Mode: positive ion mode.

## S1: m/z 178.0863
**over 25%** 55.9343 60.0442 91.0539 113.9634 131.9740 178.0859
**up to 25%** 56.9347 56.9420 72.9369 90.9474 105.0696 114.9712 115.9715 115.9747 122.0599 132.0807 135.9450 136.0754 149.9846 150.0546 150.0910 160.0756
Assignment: The ion is C10H12NO2+. RT = 15.7 min

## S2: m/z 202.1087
**over 25%** 81.0444 [C4H5N2+] 95.0601 [C5H7N2+] 122.0710 [C6H8N3+ loss of C4H4N2] 124.0867 [C6H10N3+ loss of C4H2N2] 136.0866 [C7H10N3+ loss of C3H2N2] 146.0710 [C8H8N3+ loss of C2H4N2] 161.0820 [C8H9N4+ loss of C2H3N] 163.0975 [C8H11N4+ loss of C2HN] 187.0974
**up to 25%** 54.0337 [C3H4N+] 56.0493 [C3H6N+] 68.0492 [C4H6N+] 83.0599 [C4H7N2+] 97.0758 [C5H9N2+] 110.0711 [C5H8N3+ loss of C5H4N2] 120.0554 [C6H6N3+ loss of C4H6N2] 121.0633 [C6H7N3+•] 121.0758 [C7H9N2+ loss of C3H3N3] 147.0790 [C8H9N3+•] 162.1023 [C9H12N3+ loss of CN2] 164.1054 189.1143
Assignment: The ion is C10H12N5+. A better scan would help confirm this. Confidence 0.97. RT = 13.8 min

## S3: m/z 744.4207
**over 25%** 227.1275 [C12H19O4+] 245.1381 [C12H21O5+] 313.2732 [C19H37O3+] 483.3671 [C28H51O6+]
**up to 25%** 89.0595 [C4H9O2+] 97.1009 [C7H13+] 125.0959 [C8H13O+] 133.0856 [C6H13O3+] 171.1013 [C9H15O3+] 177.1117 [C8H17O4+] 189.1119 [C9H17O4+] 239.2365 [C16H31O+] 453.1414 471.1530 [C18H31O12S+] 539.2877 [C25H47O10S+] 550.5160 691.3692 [C34H59O12S+ loss of 2 H2O + NH3] 709.3817
Assignment: A weak lead: SQDG 25:1;O2, C34H62O14S, [M+NH4]+. Confidence 0.87. RT = 14.1 min

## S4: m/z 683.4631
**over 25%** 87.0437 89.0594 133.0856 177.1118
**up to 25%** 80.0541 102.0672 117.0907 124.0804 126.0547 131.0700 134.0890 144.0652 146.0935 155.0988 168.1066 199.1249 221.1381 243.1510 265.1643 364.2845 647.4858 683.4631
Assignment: Mass differences fit HCl to 647.4858. Fragments with one fitting formula: 144.0652 C6H10NO3+, 133.0856 C6H13O3+, 131.0700 C6H11O3+, 126.0547 C6H8NO2+, 117.0907 C6H13O2+, 89.0594 C4H9O2+, 87.0437 C4H7O2+. RT = 14.0 min

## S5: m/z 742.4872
**over 25%** 89.0592 133.0854 177.1115 313.2728 [C19H37O3+] 742.4861 [precursor]
**up to 25%** 87.0436 [C4H7O2+] 102.0670 117.0904 [C6H13O2+] 124.0800 146.0933 199.1245 221.1376 227.1272 [C12H19O4+] 243.1219 [C12H19O5+] 243.1580 [C13H23O4+] 308.1891 [C20H29K+•] 326.1993 [C20H31KO+•] 481.3509 [C28H49O6+] 481.3875 [C29H53O5+] 510.4867 [C32H64NO3+] 566.4741 724.4667
Assignment: Likely formula C38H73NO10 ([M+K]+, ion C38H73KNO10+). Another ion of the same compound would help confirm this. Confidence 0.71. RT = 14.0 min

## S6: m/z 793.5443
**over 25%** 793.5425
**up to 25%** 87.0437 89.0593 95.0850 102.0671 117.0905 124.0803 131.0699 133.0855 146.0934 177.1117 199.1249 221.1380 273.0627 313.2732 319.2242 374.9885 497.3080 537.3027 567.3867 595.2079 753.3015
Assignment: Fragments with one fitting formula: 133.0855 C6H13O3+, 131.0699 C6H11O3+, 117.0905 C6H13O2+, 95.0850 C7H11+, 89.0593 C4H9O2+, 87.0437 C4H7O2+. RT = 14.0 min

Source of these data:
Instrument: Orbitrap Fusion Lumos
Run details: material: algal extract; method: positive mode, MS2, Orbitrap Fusion Lumos
Dataset: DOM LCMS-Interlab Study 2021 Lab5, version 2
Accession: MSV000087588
